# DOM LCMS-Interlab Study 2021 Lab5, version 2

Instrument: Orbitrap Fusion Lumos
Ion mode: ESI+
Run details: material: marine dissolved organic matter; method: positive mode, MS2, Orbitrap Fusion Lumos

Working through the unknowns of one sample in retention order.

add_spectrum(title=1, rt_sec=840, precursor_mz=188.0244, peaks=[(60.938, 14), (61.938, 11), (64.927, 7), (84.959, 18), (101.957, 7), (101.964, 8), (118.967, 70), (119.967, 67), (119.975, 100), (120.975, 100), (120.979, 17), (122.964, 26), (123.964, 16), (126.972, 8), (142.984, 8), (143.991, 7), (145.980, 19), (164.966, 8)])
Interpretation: Reads as inorganic or metal-containing ion. (p = 0.80)

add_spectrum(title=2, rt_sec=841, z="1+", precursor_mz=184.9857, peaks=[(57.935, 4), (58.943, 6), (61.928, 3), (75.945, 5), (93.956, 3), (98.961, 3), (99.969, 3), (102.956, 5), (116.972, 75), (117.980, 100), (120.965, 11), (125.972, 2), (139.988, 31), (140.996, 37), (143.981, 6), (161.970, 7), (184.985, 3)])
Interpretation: Reads as inorganic or metal-containing ion. (p = 0.80)

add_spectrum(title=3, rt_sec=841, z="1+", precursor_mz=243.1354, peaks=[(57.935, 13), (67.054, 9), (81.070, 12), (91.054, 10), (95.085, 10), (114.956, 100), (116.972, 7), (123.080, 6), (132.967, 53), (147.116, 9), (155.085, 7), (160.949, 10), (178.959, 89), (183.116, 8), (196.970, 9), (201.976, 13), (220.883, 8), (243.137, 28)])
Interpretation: Tentative composition C12H15N6+. This ion alone may not settle the call. Some main peaks are unassigned, so the spectrum may be mixed.
